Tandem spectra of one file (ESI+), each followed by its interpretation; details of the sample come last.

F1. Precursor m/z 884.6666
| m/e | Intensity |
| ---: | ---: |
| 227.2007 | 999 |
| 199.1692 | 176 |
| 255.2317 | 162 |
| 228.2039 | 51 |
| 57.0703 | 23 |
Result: Ion C46H94NO14+, likely [M+NH4]+ of C46H90O14; structure open. (p = 0.95). Observed at 552 s.
Assigned peaks: 255.2317: C16H31O2+; 227.2007: C14H27O2+; 199.1692: C12H23O2+
Chance of each structure for C46H90O14 [M+NH4]+: CCCCCCCCCCCC(=O)OCCOCCOCCOCCOCCOCCOCCOCCOCCOCCOCCOC(=O)CCCCCCCCCCC (30%); CCCCCCCCCCCCCC(=O)OCCOCCOCCOCCOCCOCCOCCOCCOCCOCCOCCOC(=O)CCCCCCCCC (in silico) (8%); none of these (62%)

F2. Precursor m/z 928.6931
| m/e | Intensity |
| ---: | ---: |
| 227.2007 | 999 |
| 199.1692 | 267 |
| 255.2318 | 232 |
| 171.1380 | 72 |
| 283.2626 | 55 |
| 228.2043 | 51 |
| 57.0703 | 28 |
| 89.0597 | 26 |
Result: [M+NH4]+ of C48H94O15; a weak lead is CCCCCCCCCCCC(=O)OCCOCCOCCOCCOCCOCCOCCOCCOCCOCCOCCOCCOC(=O)CCCCCCCCCCC or something close to it. Class: Glycerolipids. (p = 0.54). Observed at 551 s.
Assigned peaks: 283.2626: C18H35O2+; 255.2318: C16H31O2+; 227.2007: C14H27O2+; 199.1692: C12H23O2+; 171.1380: C10H19O2+
Chance of each structure for C48H94O15 [M+NH4]+: CCCCCCCCCCCC(=O)OCCOCCOCCOCCOCCOCCOCCOCCOCCOCCOCCOCCOC(=O)CCCCCCCCCCC (54%); CCCCCCCCCCCCCC(=O)OCCOCCOCCOCCOCCOCCOCCOCCOCCOCCOCCOCCOC(=O)CCCCCCCCC (in silico) (5%); none of these (41%)

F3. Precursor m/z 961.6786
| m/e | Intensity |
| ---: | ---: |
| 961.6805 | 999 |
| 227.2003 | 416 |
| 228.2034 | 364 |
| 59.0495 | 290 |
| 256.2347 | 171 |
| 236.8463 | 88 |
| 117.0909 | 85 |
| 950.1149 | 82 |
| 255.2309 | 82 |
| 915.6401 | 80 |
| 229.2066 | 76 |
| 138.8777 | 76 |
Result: Ion C50H98NaO15+, likely [M+Na]+ of C50H98O15; structure open. Class: Glycerolipids. Another ion of the same compound would help confirm this. (p = 0.85). Observed at 569 s.
Assigned peaks: 961.6805: precursor; 915.6401: C48H92NaO14+ (loss of C2H6O); 255.2309: C16H31O2+; 227.2003: C14H27O2+; 117.0909: C6H13O2+; 59.0495: C3H7O+

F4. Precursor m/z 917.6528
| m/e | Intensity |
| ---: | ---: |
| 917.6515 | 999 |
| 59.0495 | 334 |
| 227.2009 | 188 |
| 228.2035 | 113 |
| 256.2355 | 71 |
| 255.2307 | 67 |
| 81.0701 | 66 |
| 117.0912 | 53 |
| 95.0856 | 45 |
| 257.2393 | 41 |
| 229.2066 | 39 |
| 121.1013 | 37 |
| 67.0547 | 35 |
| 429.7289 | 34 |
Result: Small ions: 121.1013 C9H13+, 117.0912 C6H13O2+, 95.0856 C7H11+, 81.0701 C6H9+, 67.0547 C5H7+, 59.0495 C3H7O+. Observed at 570 s.

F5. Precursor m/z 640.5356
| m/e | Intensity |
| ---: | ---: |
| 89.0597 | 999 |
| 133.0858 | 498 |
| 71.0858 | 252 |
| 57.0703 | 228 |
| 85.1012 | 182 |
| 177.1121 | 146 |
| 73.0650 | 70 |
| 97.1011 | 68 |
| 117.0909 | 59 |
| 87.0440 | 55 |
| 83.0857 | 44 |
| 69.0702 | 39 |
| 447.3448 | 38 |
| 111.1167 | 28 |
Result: [M+NH4]+ of C34H70O9; a weak lead is CCCCCCCCCCCCCCCCCCOCCOCCOCCOCCOCCOCCOCCOCCO or something close to it. (p = 0.62). Observed at 532 s.
Assigned peaks: 117.0909: C6H13O2+; 97.1011: C7H13+; 87.0440: C4H7O2+; 85.1012: C6H13+; 83.0857: C6H11+; 73.0650: C4H9O+; 71.0858: C5H11+; 57.0703: C4H9+
Chance of each structure for C34H70O9 [M+NH4]+: CCCCCCCCCCCCCCCCCCOCCOCCOCCOCCOCCOCCOCCOCCO (62%); none of these (38%)

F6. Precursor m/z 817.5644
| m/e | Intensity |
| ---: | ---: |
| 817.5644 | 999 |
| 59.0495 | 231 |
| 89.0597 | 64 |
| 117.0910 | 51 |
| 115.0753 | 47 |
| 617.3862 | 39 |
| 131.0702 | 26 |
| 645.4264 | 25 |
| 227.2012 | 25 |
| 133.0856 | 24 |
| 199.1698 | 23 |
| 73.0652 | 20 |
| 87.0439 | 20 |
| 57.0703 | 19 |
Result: [M+Na]+ of C42H82O13; a weak lead is CCCCCCCCCCCC(=O)OCCOCCOCCOCCOCCOCCOCCOCCOCCOCCOC(=O)CCCCCCCCC or something close to it. A better scan would help confirm this. (p = 0.58). Observed at 530 s.
Assigned peaks: 817.5644: precursor; 617.3862: C30H58NaO11+; 227.2012: C14H27O2+; 199.1698: C12H23O2+; 131.0702: C6H11O3+; 117.0910: C6H13O2+; 115.0753: C6H11O2+; 89.0597: C4H9O2+; 87.0439: C4H7O2+; 73.0652: C4H9O+; 59.0495: C3H7O+; 57.0703: C4H9+
Chance of each structure for C42H82O13 [M+Na]+: CCCCCCCCCCCC(=O)OCCOCCOCCOCCOCCOCCOCCOCCOCCOCCOC(=O)CCCCCCCCC (58%); none of these (42%)

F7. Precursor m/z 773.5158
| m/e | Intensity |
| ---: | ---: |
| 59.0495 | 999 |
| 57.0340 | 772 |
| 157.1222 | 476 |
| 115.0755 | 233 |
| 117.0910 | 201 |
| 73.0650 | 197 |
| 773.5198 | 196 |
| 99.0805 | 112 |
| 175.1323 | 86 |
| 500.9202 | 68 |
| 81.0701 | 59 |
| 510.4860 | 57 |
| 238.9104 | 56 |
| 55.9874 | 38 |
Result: Ion C40H78KO11+, likely [M+K]+ of C40H78O11; structure open. Another ion of the same compound would help confirm this. (p = 0.77). Observed at 559 s.
Assigned peaks: 773.5198: precursor; 175.1323: C9H19O3+; 157.1222: C9H17O2+; 117.0910: C6H13O2+; 115.0755: C6H11O2+; 99.0805: C6H11O+; 81.0701: C6H9+; 73.0650: C4H9O+; 59.0495: C3H7O+; 57.0340: C3H5O+

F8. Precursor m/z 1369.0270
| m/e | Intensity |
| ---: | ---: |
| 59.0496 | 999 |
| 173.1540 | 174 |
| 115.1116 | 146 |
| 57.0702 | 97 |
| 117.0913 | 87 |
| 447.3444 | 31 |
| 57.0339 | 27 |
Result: Small ions: 173.1540 C10H21O2+, 117.0913 C6H13O2+, 115.1116 C7H15O+, 59.0496 C3H7O+, 57.0702 C4H9+. Observed at 563 s.

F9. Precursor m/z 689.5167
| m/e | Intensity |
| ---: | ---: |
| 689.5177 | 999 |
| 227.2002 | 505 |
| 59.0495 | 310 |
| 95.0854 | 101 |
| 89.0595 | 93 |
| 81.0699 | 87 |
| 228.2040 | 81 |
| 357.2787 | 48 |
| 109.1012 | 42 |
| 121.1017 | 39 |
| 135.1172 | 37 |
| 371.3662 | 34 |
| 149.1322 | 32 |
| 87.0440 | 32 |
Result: [M+Na]+ of C36H74O10; a weak lead is CCCCCCCCCCCCOCC(C)OCC(C)OCC(C)OCC(C)OCC(C)OCC(C)OCCOCCOCCO or something close to it. Another ion of the same compound would help confirm this. (p = 0.51). Observed at 531 s.
Assigned peaks: 689.5177: precursor; 357.2787: C24H37O2+; 227.2002: C14H27O2+; 149.1322: C11H17+; 135.1172: C10H15+; 121.1017: C9H13+; 109.1012: C8H13+; 95.0854: C7H11+; 87.0440: C4H7O2+; 81.0699: C6H9+; 59.0495: C3H7O+

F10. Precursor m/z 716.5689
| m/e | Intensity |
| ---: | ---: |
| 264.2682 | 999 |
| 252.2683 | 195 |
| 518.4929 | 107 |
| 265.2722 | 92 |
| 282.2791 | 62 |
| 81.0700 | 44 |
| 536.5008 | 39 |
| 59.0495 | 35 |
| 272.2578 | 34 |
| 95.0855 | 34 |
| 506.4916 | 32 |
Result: Likely the lipid HexCer 34:1;O3 (C40H77NO9, [M+H]+). (p = 0.73). Observed at 553 s.
Assigned peaks: 518.4929: C34H64NO2+ (loss of C6H14O7); 282.2791: C18H36NO+; 264.2682: C18H34N+; 252.2683: C17H34N+; 81.0700: C6H9+

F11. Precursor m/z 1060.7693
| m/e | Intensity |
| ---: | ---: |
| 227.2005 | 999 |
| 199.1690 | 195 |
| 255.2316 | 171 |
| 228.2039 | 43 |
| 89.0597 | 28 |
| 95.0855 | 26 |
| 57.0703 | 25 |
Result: Ion C54H110NO18+, likely [M+NH4]+ of C54H106O18; structure open. (p = 0.75). Observed at 544 s.
Assigned peaks: 255.2316: C16H31O2+; 227.2005: C14H27O2+; 199.1690: C12H23O2+
Chance of each structure for C54H106O18 [M+NH4]+: CCCCCCCCCCCC(=O)OCCOCCOCCOCCOCCOCCOCCOCCOCCOCCOCCOCCOCCOCCOCCOC(=O)CCCCCCCCCCC (in silico) (12%); CCCCCCCCCCCCCC(=O)OCCOCCOCCOCCOCCOCCOCCOCCOCCOCCOCCOCCOCCOCCOCCOC(=O)CCCCCCCCC (in silico) (5%); none of these (83%)

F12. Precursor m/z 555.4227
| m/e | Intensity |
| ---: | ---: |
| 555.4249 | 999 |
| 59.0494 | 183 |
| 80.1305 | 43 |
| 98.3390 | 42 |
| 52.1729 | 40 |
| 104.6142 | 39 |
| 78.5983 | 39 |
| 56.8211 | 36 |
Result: Best ion formula, uncertain: C30H60NaO7+. Another ion of the same compound would help confirm this. Observed at 548 s.

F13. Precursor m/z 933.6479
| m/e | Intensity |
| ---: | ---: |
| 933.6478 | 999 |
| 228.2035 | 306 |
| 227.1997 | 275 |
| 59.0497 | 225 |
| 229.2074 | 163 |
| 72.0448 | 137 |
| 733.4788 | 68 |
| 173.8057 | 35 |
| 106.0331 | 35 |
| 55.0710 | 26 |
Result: Best ion formula, uncertain: C48H94NaO15+. Observed at 550 s.

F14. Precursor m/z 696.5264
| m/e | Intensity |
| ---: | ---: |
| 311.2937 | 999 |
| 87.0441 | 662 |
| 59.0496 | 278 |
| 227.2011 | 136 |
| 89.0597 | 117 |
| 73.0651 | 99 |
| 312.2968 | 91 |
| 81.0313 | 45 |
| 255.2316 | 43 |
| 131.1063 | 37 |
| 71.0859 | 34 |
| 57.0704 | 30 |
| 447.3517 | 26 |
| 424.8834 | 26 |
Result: [M+NH4]+ of C36H70O11; a weak lead is CCCCCCCCCCCCCCCCCC(=O)OCCOCCOCCOCCOCCOCCOCCOCCOC(C)=O or something close to it. Class: Fatty Acyls. (p = 0.51). Observed at 532 s.
Assigned peaks: 311.2937: C20H39O2+; 255.2316: C16H31O2+; 227.2011: C14H27O2+; 89.0597: C4H9O2+; 87.0441: C4H7O2+; 73.0651: C4H9O+; 59.0496: C3H7O+
Chance of each structure for C36H70O11 [M+NH4]+: CCCCCCCCCCCCCCCCCC(=O)OCCOCCOCCOCCOCCOCCOCCOCCOC(C)=O (34%); CCCCCCCCCCCCCCCCCC(=O)OCCOCCOCCOCCOCCOCCOCCOCCC(=O)OC (27%); none of these (39%)

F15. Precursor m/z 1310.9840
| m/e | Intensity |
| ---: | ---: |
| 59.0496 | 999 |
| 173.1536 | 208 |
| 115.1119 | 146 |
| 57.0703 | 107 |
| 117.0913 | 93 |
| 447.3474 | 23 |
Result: Small ions: 173.1536 C10H21O2+, 117.0913 C6H13O2+, 115.1119 C7H15O+, 59.0496 C3H7O+, 57.0703 C4H9+. Observed at 554 s.

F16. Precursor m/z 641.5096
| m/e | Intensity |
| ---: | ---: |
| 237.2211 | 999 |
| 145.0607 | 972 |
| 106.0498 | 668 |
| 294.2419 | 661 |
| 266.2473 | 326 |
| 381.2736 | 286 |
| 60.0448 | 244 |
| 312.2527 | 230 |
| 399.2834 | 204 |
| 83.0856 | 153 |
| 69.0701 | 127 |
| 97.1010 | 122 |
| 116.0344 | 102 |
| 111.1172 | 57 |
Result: Ion C36H69N2O7+, likely [M+H]+ of C36H68N2O7; structure open. Class: Carboxylic acids and derivatives. (p = 1.00). Observed at 568 s.
Assigned peaks: 381.2736: C21H37N2O4+; 312.2527: C18H34NO3+; 294.2419: C18H32NO2+; 266.2473: C17H32NO+; 237.2211: C16H29O+; 145.0607: C5H9N2O3+; 116.0344: C4H6NO3+; 111.1172: C8H15+; 106.0498: C3H8NO3+; 97.1010: C7H13+; 83.0856: C6H11+; 69.0701: C5H9+; 60.0448: C2H6NO+
Chance of each structure for C36H68N2O7 [M+H]+: CC(C)CCCCCCCCCCCC(=O)OC(CCCCCCCCCCC(C)C)CC(=O)NCC(=O)NC(CO)C(=O)O (10%); Topostin D (D640), CCCCCCCCCCCCCC(CC(=O)NCC(=O)NC(CO)C(=O)O)OC(=O)CCCCCCCCCCCC(C)C (8%); none of these (82%)

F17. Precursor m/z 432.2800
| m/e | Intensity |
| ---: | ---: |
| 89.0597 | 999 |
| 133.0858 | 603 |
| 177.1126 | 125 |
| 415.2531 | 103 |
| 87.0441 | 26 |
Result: [M+NH4]+ of C18H38O10, probably Nonaethylene glycol, OCCOCCOCCOCCOCCOCCOCCOCCOCCO. Class: Organooxygen compounds. (p = 0.88). Observed at 540 s.
Assigned peaks: 415.2531: C18H39O10+ (loss of NH3); 177.1126: C8H17O4+ (*CCOCCOCCOCCO); 89.0597: C4H9O2+ (*CCOCCO)
Chance of each structure for C18H38O10 [M+NH4]+: Nonaethylene glycol, OCCOCCOCCOCCOCCOCCOCCOCCOCCO (88%); none of these (12%)

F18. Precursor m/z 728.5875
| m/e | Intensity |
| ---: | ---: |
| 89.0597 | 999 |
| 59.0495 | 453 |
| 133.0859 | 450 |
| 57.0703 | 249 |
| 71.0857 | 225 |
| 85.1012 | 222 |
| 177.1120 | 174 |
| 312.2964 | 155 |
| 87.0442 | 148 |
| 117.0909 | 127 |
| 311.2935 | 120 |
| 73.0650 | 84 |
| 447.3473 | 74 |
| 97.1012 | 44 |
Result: [M+NH4]+ of C38H78O11; a weak lead is CCCCCCCCCCCCCCCCCCOCCOCCOCCOCCOCCOCCOCCOCCOCCOCCO or something close to it. Class: Organooxygen compounds. (p = 0.66). Observed at 530 s.
Assigned peaks: 311.2935: C20H39O2+; 117.0909: C6H13O2+; 97.1012: C7H13+; 87.0442: C4H7O2+; 85.1012: C6H13+; 73.0650: C4H9O+; 71.0857: C5H11+; 59.0495: C3H7O+; 57.0703: C4H9+
Chance of each structure for C38H78O11 [M+NH4]+: CCCCCCCCCCCCCCCCCCOCCOCCOCCOCCOCCOCCOCCOCCOCCOCCO (66%); none of these (34%)

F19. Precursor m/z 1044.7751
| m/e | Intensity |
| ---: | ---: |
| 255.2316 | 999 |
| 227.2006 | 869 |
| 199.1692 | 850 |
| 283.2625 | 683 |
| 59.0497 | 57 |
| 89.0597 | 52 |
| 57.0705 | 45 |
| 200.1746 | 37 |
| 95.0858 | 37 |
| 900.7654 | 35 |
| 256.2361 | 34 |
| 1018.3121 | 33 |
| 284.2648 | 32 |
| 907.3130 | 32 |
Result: Small ions: 89.0597 C4H9O2+, 59.0497 C3H7O+. Observed at 567 s.

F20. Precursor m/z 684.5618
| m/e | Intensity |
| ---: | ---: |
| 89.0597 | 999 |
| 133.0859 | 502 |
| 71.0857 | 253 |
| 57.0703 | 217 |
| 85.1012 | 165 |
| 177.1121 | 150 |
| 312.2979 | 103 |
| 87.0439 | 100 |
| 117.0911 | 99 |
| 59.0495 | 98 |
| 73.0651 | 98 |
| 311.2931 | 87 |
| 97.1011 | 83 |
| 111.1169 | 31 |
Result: [M+NH4]+ of C36H74O10; a weak lead is CCCCCCCCCCCCCCCCCCOCCOCCOCCOCCOCCOCCOCCOCCOCCO or something close to it. Class: Organooxygen compounds. (p = 0.54). Observed at 532 s.
Assigned peaks: 311.2931: C20H39O2+; 117.0911: C6H13O2+; 97.1011: C7H13+; 87.0439: C4H7O2+; 85.1012: C6H13+; 73.0651: C4H9O+; 71.0857: C5H11+; 59.0495: C3H7O+; 57.0703: C4H9+
Chance of each structure for C36H74O10 [M+NH4]+: CCCCCCCCCCCCCCCCCCOCCOCCOCCOCCOCCOCCOCCOCCOCCO (54%); none of these (46%)

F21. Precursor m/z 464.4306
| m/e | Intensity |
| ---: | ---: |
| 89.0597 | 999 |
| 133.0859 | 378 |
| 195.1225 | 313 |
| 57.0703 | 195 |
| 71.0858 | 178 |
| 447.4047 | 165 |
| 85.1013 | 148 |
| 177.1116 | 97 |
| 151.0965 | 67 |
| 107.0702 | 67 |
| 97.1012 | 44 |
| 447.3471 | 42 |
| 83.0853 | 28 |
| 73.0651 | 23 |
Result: [M+NH4]+ of C26H54O5; a weak lead is 2-[2-[2-(2-octadecoxyethoxy)ethoxy]ethoxy]ethanol, CCCCCCCCCCCCCCCCCCOCCOCCOCCOCCO or something close to it. Class: Organooxygen compounds. (p = 0.68). Observed at 539 s.
Assigned peaks: 447.4047: C26H55O5+ (loss of NH3); 195.1225: C8H19O5+; 151.0965: C6H15O4+; 107.0702: C4H11O3+; 97.1012: C7H13+; 85.1013: C6H13+; 71.0858: C5H11+; 57.0703: C4H9+
Chance of each structure for C26H54O5 [M+NH4]+: 2-[2-[2-(2-octadecoxyethoxy)ethoxy]ethoxy]ethanol, CCCCCCCCCCCCCCCCCCOCCOCCOCCOCCO (68%); none of these (32%)

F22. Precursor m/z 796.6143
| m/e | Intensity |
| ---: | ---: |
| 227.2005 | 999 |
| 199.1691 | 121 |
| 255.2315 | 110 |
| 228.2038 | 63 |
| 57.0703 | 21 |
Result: [M+NH4]+ of C42H82O12; a weak lead is CCCCCCCCCCCC(=O)OCCOCCOCCOCCOCCOCCOCCOCCOCCOC(=O)CCCCCCCCCCC or something close to it. (p = 0.59). Observed at 556 s.
Assigned peaks: 255.2315: C16H31O2+; 227.2005: C14H27O2+; 199.1691: C12H23O2+
Chance of each structure for C42H82O12 [M+NH4]+: CCCCCCCCCCCC(=O)OCCOCCOCCOCCOCCOCCOCCOCCOCCOC(=O)CCCCCCCCCCC (59%); CCCCCCCCCCCCCC(=O)OCCOCCOCCOCCOCCOCCOCCOCCOCCOC(=O)CCCCCCCCC (in silico) (3%); none of these (38%)

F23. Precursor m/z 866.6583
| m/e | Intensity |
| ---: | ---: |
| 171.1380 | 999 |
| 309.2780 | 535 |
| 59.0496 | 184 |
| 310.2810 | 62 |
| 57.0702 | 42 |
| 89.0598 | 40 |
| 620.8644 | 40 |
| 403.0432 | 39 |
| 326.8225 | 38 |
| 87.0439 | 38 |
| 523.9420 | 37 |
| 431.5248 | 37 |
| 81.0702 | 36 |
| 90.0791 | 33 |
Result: Small ions: 171.1380 C10H19O2+, 59.0496 C3H7O+. Observed at 560 s.

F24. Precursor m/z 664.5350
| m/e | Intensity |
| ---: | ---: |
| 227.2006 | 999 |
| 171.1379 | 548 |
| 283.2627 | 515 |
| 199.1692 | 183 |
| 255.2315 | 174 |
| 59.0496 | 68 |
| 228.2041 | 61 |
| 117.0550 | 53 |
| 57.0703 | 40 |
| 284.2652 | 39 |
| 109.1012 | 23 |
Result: [M+NH4]+ of C36H70O9; a weak lead is CCCCCCCCCCCCCCCC(=O)OCCOCCOCCOCCOCCOCCOC(=O)CCCCCCC or something close to it. Class: Fatty Acyls. (p = 0.52). Observed at 564 s.
Assigned peaks: 283.2627: C18H35O2+; 255.2315: C16H31O2+; 227.2006: C14H27O2+; 199.1692: C12H23O2+; 171.1379: C10H19O2+; 117.0550: C5H9O3+; 59.0496: C3H7O+
Chance of each structure for C36H70O9 [M+NH4]+: CCCCCCCCCCCCCCCC(=O)OCCOCCOCCOCCOCCOCCOC(=O)CCCCCCC (29%); CCCCCCCCCCCC(=O)OCCOCCOCCOCCOCCOCCOC(=O)CCCCCCCCCCC (28%); CCCCCCCCCCCCCC(=O)OCCOCCOCCOCCOCCOCCOC(=O)CCCCCCCCC (in silico) (4%); none of these (39%)

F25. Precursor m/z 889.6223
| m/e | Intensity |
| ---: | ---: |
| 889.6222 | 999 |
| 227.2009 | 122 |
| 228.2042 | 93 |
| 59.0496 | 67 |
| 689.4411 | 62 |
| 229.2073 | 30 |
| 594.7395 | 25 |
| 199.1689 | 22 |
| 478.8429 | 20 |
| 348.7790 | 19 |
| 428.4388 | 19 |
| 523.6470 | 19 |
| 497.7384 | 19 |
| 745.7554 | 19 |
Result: [M+Na]+ of C46H90O14; a weak lead is CCCCCCCCCCCC(=O)OCCOCCOCCOCCOCCOCCOCCOCCOCCOCCOCCOC(=O)CCCCCCCCCCC or something close to it. Observed at 552 s.

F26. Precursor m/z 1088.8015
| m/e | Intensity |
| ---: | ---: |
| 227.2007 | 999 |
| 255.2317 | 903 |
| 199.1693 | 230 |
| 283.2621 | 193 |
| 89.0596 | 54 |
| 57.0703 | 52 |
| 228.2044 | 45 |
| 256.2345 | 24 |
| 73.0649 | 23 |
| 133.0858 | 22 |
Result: Best ion formula, uncertain: C56H114NO18+. (p = 0.58). Observed at 565 s.
Assigned peaks: 283.2621: C18H35O2+; 255.2317: C16H31O2+; 227.2007: C14H27O2+; 199.1693: C12H23O2+; 89.0596: C4H9O2+; 57.0703: C4H9+
Chance of each structure for C56H110O18 [M+NH4]+: CCCCCCCCCCCCCC(=O)OCCOCCOCCOCCOCCOCCOCCOCCOCCOCCOCCOCCOCCOCCOCCOC(=O)CCCCCCCCCCC (in silico) (18%); none of these (82%)

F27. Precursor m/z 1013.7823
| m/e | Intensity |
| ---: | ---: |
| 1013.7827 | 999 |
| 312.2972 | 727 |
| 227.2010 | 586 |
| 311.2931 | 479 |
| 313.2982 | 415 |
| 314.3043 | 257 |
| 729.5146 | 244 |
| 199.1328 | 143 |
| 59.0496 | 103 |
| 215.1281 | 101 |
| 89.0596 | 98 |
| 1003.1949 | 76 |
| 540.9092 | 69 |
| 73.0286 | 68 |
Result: Small ions: 89.0596 C4H9O2+, 73.0286 C3H5O2+, 59.0496 C3H7O+. Observed at 564 s.

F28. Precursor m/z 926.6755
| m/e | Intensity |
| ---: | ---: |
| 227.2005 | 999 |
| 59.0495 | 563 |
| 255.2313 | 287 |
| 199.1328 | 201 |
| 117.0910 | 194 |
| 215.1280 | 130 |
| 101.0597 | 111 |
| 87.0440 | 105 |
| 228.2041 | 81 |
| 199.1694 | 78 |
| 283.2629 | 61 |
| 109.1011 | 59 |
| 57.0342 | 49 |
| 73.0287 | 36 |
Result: Small ions: 117.0910 C6H13O2+, 109.1011 C8H13+, 101.0597 C5H9O2+, 87.0440 C4H7O2+, 59.0495 C3H7O+. Observed at 566 s.

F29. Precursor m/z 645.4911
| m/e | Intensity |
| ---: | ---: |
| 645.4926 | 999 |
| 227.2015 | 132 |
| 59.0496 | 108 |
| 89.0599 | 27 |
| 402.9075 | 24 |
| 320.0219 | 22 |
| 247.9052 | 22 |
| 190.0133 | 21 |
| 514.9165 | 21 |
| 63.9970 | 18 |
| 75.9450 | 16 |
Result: The ion is C34H70NaO9+. Another ion of the same compound would help confirm this. Observed at 533 s.

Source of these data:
Species: Homo sapiens
Mass spectrometer: Q Exactive
Study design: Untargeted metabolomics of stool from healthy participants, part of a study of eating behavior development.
Extract: ethanol-water (9:1)
Material: stool
Clinical group: healthy
Method: C18 RP-UHPLC, Q Exactive, positive mode
Project: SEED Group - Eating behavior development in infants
